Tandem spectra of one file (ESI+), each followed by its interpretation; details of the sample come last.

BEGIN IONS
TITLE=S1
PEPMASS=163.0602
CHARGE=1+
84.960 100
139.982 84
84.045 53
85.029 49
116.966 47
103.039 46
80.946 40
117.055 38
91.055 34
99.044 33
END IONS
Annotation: Neutral losses: CH2O2 to 117.055, C2H4O2 to 103.039, CH2O2 + H2O to 99.044. By mass alone: 117.055 C5H9O3+, 103.039 C4H7O3+, 99.044 C5H7O2+, 85.029 C4H5O2+, 84.045 C4H6NO+. Possible markers: 84.045 (glutamate or glutamine fragment). Formula: undetermined. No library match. Retention time: 111 s.

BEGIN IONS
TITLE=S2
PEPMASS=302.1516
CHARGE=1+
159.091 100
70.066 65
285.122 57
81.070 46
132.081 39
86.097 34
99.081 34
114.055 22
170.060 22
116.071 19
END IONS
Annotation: By mass alone: 159.091 C10H11N2+, 132.081 C9H10N+, 116.071 C5H10NO2+, 114.055 C5H8NO2+, 86.097 C5H12N+, 81.070 C6H9+, 70.066 C4H8N+. Possible markers: 159.091 (tryptophan immonium), 86.097 (leucine or isoleucine immonium), 70.066 (proline immonium). Formula: undetermined. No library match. Retention time: 136 s.

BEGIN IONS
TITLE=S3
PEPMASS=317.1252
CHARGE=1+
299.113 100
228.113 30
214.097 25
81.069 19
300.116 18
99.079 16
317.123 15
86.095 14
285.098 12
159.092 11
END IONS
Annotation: Ion C15H17N4O4+, likely [M+H]+ of C15H16N4O4; structure open. This scan alone may not settle the call. Retention time: 142 s.
Peak formulas, by exact mass: 317.123 C15H17N4O4+ precursor; 299.113 C15H15N4O3+; 285.098 C14H13N4O3+; 228.113 C13H14N3O+; 214.097 C12H12N3O+; 159.092 C10H11N2+; 81.069 C6H9+

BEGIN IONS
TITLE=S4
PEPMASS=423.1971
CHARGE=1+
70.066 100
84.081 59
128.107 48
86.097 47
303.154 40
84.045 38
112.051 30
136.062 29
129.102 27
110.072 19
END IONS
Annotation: By mass alone: 86.097 C5H12N+, 84.081 C5H10N+, 84.045 C4H6NO+, 70.066 C4H8N+. Possible markers: 86.097 (leucine or isoleucine immonium), 84.081 (lysine or pipecolate immonium), 84.045 (glutamate or glutamine fragment). Formula: undetermined. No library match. Retention time: 114 s.

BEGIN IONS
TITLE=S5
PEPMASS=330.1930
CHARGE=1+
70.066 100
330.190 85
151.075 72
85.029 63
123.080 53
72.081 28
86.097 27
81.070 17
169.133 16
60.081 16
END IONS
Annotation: By mass alone: 86.097 C5H12N+, 85.029 C4H5O2+, 81.070 C6H9+, 72.081 C4H10N+, 70.066 C4H8N+, 60.081 C3H10N+. Possible markers: 86.097 (leucine or isoleucine immonium), 85.029 (the acylcarnitine marker), 70.066 (proline immonium). Formula: undetermined. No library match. Retention time: 135 s.

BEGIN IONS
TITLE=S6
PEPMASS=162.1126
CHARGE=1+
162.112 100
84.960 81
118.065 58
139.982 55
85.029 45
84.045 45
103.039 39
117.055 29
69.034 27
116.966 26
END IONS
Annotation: Ion formula probably C7H16NO3+. Retention time: 91 s.
Peak formulas, by exact mass: 162.112 C7H16NO3+ precursor; 117.055 C5H9O3+; 103.039 C4H7O3+; 85.029 C4H5O2+; 84.045 C4H6NO+; 69.034 C4H5O+

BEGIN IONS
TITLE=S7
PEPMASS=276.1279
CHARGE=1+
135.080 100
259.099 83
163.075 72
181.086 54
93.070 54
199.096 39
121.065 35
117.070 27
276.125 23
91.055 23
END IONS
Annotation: Ion formula probably C12H22NO4S+. Retention time: 134 s.
Peak formulas, by exact mass: 276.125 C12H22NO4S+ precursor; 259.099 C12H19O4S+; 199.096 C10H15O4+; 181.086 C10H13O3+; 163.075 C10H11O2+; 135.080 C9H11O+; 121.065 C8H9O+; 117.070 C9H9+; 93.070 C7H9+; 91.055 C7H7+

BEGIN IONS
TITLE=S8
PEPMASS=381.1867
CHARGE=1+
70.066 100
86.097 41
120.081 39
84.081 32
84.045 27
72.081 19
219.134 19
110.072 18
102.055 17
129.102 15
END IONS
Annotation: Neutral losses: C6H10O5 to 219.134. By mass alone: 120.081 C8H10N+, 102.055 C4H8NO2+, 86.097 C5H12N+, 84.081 C5H10N+, 84.045 C4H6NO+, 72.081 C4H10N+, 70.066 C4H8N+. Possible markers: 120.081 (phenylalanine immonium), 86.097 (leucine or isoleucine immonium), 84.081 (lysine or pipecolate immonium). Formula candidates: C15H29N2O9+ (92% of fragment height). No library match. Retention time: 96 s.

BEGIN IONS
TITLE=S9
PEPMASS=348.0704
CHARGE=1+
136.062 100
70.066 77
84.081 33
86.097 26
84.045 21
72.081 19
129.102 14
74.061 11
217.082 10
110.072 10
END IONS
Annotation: [M+H]+ of C10H14N5O7P; best candidate, uncertain: adenosine 5'-monophosphate, Nc1ncnc2c1ncn2C1OC(COP(=O)(O)O)C(O)C1O. Class: Purine nucleotides. Retention time: 114 s.
Candidates for C10H14N5O7P [M+H]+, with the chance of each: adenosine 5'-monophosphate, Nc1ncnc2c1ncn2C1OC(COP(=O)(O)O)C(O)C1O 61%; 2'-Adenylic acid, Nc1ncnc2c1ncn2C1OC(CO)C(O)C1OP(=O)(O)O 3%; something else 36%
Peak formulas, by exact mass: 136.062 C5H6N5+; 129.102 C6H13N2O+; 110.072 C5H8N3+; 86.097 C5H12N+; 84.081 C5H10N+; 84.045 C4H6NO+; 74.061 C3H8NO+; 72.081 C4H10N+; 70.066 C4H8N+

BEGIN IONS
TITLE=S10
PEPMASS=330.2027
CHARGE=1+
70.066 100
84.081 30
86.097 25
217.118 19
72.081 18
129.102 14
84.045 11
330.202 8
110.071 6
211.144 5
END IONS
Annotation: [M+H]+ of C15H27N3O5; a weak lead is Ile-Pro-Thr, CCC(C)C(N)C(=O)N1CCCC1C(=O)NC(C(=O)O)C(C)O or something close to it. Class: Carboxylic acids and derivatives. Retention time: 121 s.
Candidates for C15H27N3O5 [M+H]+, with the chance of each: Ile-Pro-Thr, CCC(C)C(N)C(=O)N1CCCC1C(=O)NC(C(=O)O)C(C)O 57%; Leu-Pro-Thr, CC(C)CC(N)C(=O)N1CCCC1C(=O)NC(C(=O)O)C(C)O 12%; something else 31%
Peak formulas, by exact mass: 330.202 C15H28N3O5+ precursor; 217.118 C9H17N2O4+; 211.144 C11H19N2O2+; 129.102 C6H13N2O+; 110.071 C5H8N3+; 86.097 C5H12N+; 84.081 C5H10N+; 84.045 C4H6NO+; 72.081 C4H10N+; 70.066 C4H8N+

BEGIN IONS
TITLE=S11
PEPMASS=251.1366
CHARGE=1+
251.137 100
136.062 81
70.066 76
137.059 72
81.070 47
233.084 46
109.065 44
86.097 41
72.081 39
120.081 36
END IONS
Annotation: Ion formula probably C11H20N2NaO3+. This ion alone may not settle the call. Retention time: 103 s.
Peak formulas, by exact mass: 251.137 C11H20N2NaO3+ precursor; 137.059 C8H9O2+; 120.081 C8H10N+; 109.065 C7H9O+; 86.097 C5H12N+; 81.070 C6H9+; 72.081 C4H10N+; 70.066 C4H8N+

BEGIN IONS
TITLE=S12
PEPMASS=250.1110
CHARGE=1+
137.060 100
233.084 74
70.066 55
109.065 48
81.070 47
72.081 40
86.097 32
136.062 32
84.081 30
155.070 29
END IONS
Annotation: Ion formula probably C11H16N5S+. The call may need more than this one scan. Retention time: 114 s.
Candidates for C11H15N5S [M+H]+, with the chance of each: N-(3-methylbut-2-enyl)-2-methylsulfanyl-7H-purin-6-amine, CSc1nc(NCC=C(C)C)c2[nH]cnc2n1 18%; something else 82%
Peak formulas, by exact mass: 136.062 C5H6N5+; 86.097 C5H12N+; 84.081 C5H10N+; 81.070 C6H9+; 72.081 C4H10N+; 70.066 C4H8N+

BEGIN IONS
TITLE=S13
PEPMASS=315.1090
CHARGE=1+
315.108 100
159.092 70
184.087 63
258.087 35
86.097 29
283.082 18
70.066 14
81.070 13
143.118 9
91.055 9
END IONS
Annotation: By mass alone: 159.092 C10H11N2+, 91.055 C7H7+, 86.097 C5H12N+, 81.070 C6H9+, 70.066 C4H8N+. Possible markers: 159.092 (tryptophan immonium), 86.097 (leucine or isoleucine immonium), 70.066 (proline immonium). Formula: undetermined. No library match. Retention time: 144 s.

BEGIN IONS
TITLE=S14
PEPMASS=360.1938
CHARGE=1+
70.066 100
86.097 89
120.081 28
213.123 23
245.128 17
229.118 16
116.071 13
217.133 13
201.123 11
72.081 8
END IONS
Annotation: [M+H]+ of C19H25N3O4; probably Phe-Pro-Pro, NC(Cc1ccccc1)C(=O)N1CCCC1C(=O)N1CCCC1C(=O)O or a near isomer. Class: Polypeptides. Retention time: 137 s.
Candidates for C19H25N3O4 [M+H]+, with the chance of each: Phe-Pro-Pro, NC(Cc1ccccc1)C(=O)N1CCCC1C(=O)N1CCCC1C(=O)O 71%; something else 29%
Peak formulas, by exact mass: 245.128 C14H17N2O2+; 229.118 C10H17N2O4+; 217.133 C13H17N2O+; 213.123 C10H17N2O3+; 201.123 C9H17N2O3+; 120.081 C8H10N+; 116.071 C5H10NO2+; 86.097 C5H12N+; 72.081 C4H10N+; 70.066 C4H8N+

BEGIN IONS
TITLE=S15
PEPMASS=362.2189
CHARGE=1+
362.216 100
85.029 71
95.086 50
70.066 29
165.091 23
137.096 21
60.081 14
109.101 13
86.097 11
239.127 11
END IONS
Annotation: Tentatively the lipid CAR 10:1;O3 (C17H31NO7, [M+H]+). This scan alone may not settle the call. Retention time: 132 s.
Peak formulas, by exact mass: 362.216 C17H32NO7+ precursor; 165.091 C10H13O2+; 137.096 C9H13O+; 109.101 C8H13+; 95.086 C7H11+; 86.097 C5H12N+; 85.029 C4H5O2+; 70.066 C4H8N+; 60.081 C3H10N+

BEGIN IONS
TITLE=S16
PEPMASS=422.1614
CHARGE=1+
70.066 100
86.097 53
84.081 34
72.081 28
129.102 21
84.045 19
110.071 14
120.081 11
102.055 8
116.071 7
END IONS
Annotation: By mass alone: 120.081 C8H10N+, 116.071 C5H10NO2+, 102.055 C4H8NO2+, 86.097 C5H12N+, 84.081 C5H10N+, 84.045 C4H6NO+, 72.081 C4H10N+, 70.066 C4H8N+. Possible markers: 84.081 (lysine or pipecolate immonium), 84.045 (glutamate or glutamine fragment), 70.066 (proline immonium). Formula: undetermined. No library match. Retention time: 135 s.

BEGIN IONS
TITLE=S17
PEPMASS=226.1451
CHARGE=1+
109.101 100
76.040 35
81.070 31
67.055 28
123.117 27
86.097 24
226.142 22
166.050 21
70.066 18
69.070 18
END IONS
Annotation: By mass alone: 123.117 C9H15+, 109.101 C8H13+, 86.097 C5H12N+, 81.070 C6H9+, 76.040 C2H6NO2+, 70.066 C4H8N+, 69.070 C5H9+, 67.055 C5H7+. Possible markers: 86.097 (leucine or isoleucine immonium), 70.066 (proline immonium). Formula: undetermined. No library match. Retention time: 138 s.

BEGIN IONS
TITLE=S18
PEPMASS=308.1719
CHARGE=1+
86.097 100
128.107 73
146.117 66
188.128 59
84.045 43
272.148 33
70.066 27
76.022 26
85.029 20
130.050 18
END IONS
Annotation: Ion formula probably C14H22N5O3+. The call may need more than this one scan. Retention time: 137 s.
Peak formulas, by exact mass: 188.128 C9H18NO3+; 146.117 C7H16NO2+; 130.050 C5H8NO3+; 128.107 C7H14NO+; 86.097 C5H12N+; 85.029 C4H5O2+; 84.045 C4H6NO+; 70.066 C4H8N+

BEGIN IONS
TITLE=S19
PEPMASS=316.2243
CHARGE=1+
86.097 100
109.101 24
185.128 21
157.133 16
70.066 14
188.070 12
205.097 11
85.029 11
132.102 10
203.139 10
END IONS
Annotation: [M+H]+ of C15H29N3O4; a weak lead is Ala-Leu-Ile, CCC(C)C(NC(=O)C(CC(C)C)NC(=O)C(C)N)C(=O)O or something close to it. Retention time: 138 s.
Peak formulas, by exact mass: 203.139 C9H19N2O3+; 185.128 C9H17N2O2+; 157.133 C8H17N2O+; 132.102 C6H14NO2+; 109.101 C8H13+; 86.097 C5H12N+; 85.029 C4H5O2+; 70.066 C4H8N+

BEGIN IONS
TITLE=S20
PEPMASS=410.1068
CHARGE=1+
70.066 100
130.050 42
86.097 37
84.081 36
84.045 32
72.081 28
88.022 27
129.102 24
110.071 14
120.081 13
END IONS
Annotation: Ion formula probably C14H24N3O7S2+. This scan alone may not settle the call. Retention time: 132 s.
Candidates for C14H23N3O7S2 [M+H]+, with the chance of each: CSCSCC(NC(=O)CCC(NC(C)=O)C(=O)O)C(=O)NCC(=O)O (in silico) 7%; CSCSCC(NC(=O)C(CCC(=O)O)NC(C)=O)C(=O)NCC(=O)O 4%; something else 89%
Peak formulas, by exact mass: 130.050 C5H8NO3+; 129.102 C6H13N2O+; 120.081 C8H10N+; 110.071 C5H8N3+; 88.022 C3H6NS+; 86.097 C5H12N+; 84.081 C5H10N+; 84.045 C4H6NO+; 72.081 C4H10N+; 70.066 C4H8N+

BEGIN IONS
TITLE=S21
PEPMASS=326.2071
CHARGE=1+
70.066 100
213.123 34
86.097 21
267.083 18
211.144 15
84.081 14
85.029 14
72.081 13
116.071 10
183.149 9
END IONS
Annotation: [M+H]+ of C16H27N3O4; a weak lead is Ile-Pro-Pro, CCC(C)C(N)C(=O)N1CCCC1C(=O)N1CCCC1C(=O)O or something close to it. Retention time: 107 s.
Candidates for C16H27N3O4 [M+H]+, with the chance of each: Ile-Pro-Pro, CCC(C)C(N)C(=O)N1CCCC1C(=O)N1CCCC1C(=O)O 53%; Leu-Pro-Pro, CC(C)CC(N)C(=O)N1CCCC1C(=O)N1CCCC1C(=O)O 13%; something else 34%
Peak formulas, by exact mass: 213.123 C10H17N2O3+; 211.144 C11H19N2O2+; 183.149 C10H19N2O+; 116.071 C5H10NO2+; 86.097 C5H12N+; 85.029 C4H5O2+; 84.081 C5H10N+; 72.081 C4H10N+; 70.066 C4H8N+

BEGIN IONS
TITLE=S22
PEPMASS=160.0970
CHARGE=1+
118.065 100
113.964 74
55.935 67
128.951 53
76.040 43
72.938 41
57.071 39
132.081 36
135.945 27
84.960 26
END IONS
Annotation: Ion C7H14NO3+, likely [M+H]+ of C7H13NO3; structure open. Some main peaks are unassigned, so the spectrum may be mixed. Retention time: 117 s.

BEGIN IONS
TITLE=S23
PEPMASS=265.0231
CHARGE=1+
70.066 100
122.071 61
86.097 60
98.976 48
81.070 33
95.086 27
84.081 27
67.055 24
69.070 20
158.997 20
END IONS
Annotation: By mass alone: 84.081 C5H10N+, 70.066 C4H8N+. Possible markers: 84.081 (lysine or pipecolate immonium), 70.066 (proline immonium). Formula: undetermined. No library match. Retention time: 115 s.

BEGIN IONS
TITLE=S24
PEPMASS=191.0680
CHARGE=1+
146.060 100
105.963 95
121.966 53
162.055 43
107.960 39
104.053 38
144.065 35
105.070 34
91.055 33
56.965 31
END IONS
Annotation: By mass alone: 144.065 C6H10NO3+, 105.070 C8H9+, 91.055 C7H7+. Possible markers: 91.055 (benzyl or tropylium). Formula: undetermined. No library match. Retention time: 108 s.

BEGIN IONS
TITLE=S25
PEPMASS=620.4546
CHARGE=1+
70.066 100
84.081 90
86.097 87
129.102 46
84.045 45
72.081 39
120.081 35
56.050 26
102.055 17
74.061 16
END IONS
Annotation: By mass alone: 120.081 C8H10N+, 102.055 C4H8NO2+, 86.097 C5H12N+, 84.081 C5H10N+, 84.045 C4H6NO+, 74.061 C3H8NO+, 72.081 C4H10N+, 70.066 C4H8N+, 56.050 C3H6N+. Possible markers: 120.081 (phenylalanine immonium), 86.097 (leucine or isoleucine immonium), 84.081 (lysine or pipecolate immonium). Formula: undetermined. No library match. Retention time: 144 s.

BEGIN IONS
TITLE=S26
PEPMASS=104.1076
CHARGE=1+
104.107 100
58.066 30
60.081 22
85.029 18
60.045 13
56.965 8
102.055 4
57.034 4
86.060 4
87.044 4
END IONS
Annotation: Ion formula probably C5H14NO+. Retention time: 119 s.
Peak formulas, by exact mass: 104.107 C5H14NO+ precursor; 60.081 C3H10N+; 60.045 C2H6NO+; 58.066 C3H8N+; 57.034 C3H5O+

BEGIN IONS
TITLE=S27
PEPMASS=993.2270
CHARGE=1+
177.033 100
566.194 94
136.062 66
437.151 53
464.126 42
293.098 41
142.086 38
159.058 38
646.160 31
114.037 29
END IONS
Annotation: Formula: undetermined. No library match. Retention time: 122 s.

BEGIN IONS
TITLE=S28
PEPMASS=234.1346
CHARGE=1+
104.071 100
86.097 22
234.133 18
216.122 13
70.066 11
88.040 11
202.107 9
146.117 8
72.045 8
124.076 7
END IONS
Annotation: [M+H]+ of C10H19NO5; best candidate, uncertain: Methyl pantothenate, COC(=O)CCNC(=O)C(O)C(C)(C)CO. Retention time: 131 s.
Candidates for C10H19NO5 [M+H]+, with the chance of each: Methyl pantothenate, COC(=O)CCNC(=O)C(O)C(C)(C)CO 62%; something else 38%
Peak formulas, by exact mass: 234.133 C10H20NO5+ precursor; 202.107 C9H16NO4+; 146.117 C7H16NO2+; 124.076 C7H10NO+; 104.071 C4H10NO2+; 88.040 C3H6NO2+; 86.097 C5H12N+; 72.045 C3H6NO+; 70.066 C4H8N+

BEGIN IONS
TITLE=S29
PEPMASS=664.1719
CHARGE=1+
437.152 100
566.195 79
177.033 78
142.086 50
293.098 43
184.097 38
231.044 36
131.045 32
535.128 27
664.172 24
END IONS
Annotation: Neutral losses: H3PO4 to 566.195. Formula: undetermined. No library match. Retention time: 108 s.

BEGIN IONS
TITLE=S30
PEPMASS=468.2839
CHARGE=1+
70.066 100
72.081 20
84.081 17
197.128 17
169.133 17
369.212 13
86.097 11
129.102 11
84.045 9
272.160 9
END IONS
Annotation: By mass alone: 86.097 C5H12N+, 84.081 C5H10N+, 84.045 C4H6NO+, 72.081 C4H10N+, 70.066 C4H8N+. Possible markers: 84.081 (lysine or pipecolate immonium), 70.066 (proline immonium). Formula candidates: C27H38N3O4+ (91% of fragment height). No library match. Retention time: 129 s.

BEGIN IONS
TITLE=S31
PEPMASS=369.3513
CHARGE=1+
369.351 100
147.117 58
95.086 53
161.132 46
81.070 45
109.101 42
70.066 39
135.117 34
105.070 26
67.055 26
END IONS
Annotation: By mass alone: 161.132 C12H17+, 147.117 C11H15+, 135.117 C10H15+, 109.101 C8H13+, 105.070 C8H9+, 95.086 C7H11+, 81.070 C6H9+, 70.066 C4H8N+, 67.055 C5H7+. Possible markers: 70.066 (proline immonium). Formula: undetermined. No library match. Retention time: 112 s.

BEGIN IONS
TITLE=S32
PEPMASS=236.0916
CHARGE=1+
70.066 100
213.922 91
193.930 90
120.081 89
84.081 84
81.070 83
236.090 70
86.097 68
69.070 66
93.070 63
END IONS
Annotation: Ion formula probably C12H14NO4+. The call may need more than this one scan. Retention time: 113 s.
Peak formulas, by exact mass: 236.090 C12H14NO4+ precursor; 120.081 C8H10N+; 93.070 C7H9+; 84.081 C5H10N+; 81.070 C6H9+; 70.066 C4H8N+; 69.070 C5H9+

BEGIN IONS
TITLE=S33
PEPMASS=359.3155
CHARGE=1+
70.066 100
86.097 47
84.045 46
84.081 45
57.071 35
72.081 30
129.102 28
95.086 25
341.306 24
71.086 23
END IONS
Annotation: Neutral losses: H2O to 341.306. By mass alone: 95.086 C7H11+, 86.097 C5H12N+, 84.081 C5H10N+, 84.045 C4H6NO+, 72.081 C4H10N+, 71.086 C5H11+, 70.066 C4H8N+, 57.071 C4H9+. Possible markers: 86.097 (leucine or isoleucine immonium), 84.081 (lysine or pipecolate immonium), 84.045 (glutamate or glutamine fragment). Formula: undetermined. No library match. Retention time: 92 s.

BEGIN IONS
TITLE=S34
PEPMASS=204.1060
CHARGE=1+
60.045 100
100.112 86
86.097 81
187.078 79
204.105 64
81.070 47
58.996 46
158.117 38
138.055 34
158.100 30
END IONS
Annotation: Ion C9H18NO2S+, likely [M+H]+ of C9H17NO2S; structure open. Class: Carboxylic acids and derivatives. This scan alone may not settle the call. Retention time: 142 s.
Candidates for C9H17NO2S [M+H]+, with the chance of each: 2-pentyl-1,3-thiazolidine-4-carboxylic acid, CCCCCC1NC(C(=O)O)CS1 30%; 2-pentan-2-yl-1,3-thiazolidine-4-carboxylic acid, CCCC(C)C1NC(C(=O)O)CS1 5%; something else 65%
Peak formulas, by exact mass: 204.105 C9H18NO2S+ precursor; 187.078 C9H15O2S+; 158.117 C8H16NO2+; 158.100 C8H16NS+; 100.112 C6H14N+; 86.097 C5H12N+; 81.070 C6H9+; 60.045 C2H6NO+; 58.996 C2H3S+

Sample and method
Species: Mus musculus
Instrument: Q Exactive Plus
Preparation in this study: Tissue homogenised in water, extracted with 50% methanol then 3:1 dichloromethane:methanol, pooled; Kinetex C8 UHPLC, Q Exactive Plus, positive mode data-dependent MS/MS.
Time: 17 days after infection
Treatment: infected, vehicle (water)
Strain: C3H/HeJ
Material: liver
Method: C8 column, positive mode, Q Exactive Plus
Health: acute Chagas disease
Title: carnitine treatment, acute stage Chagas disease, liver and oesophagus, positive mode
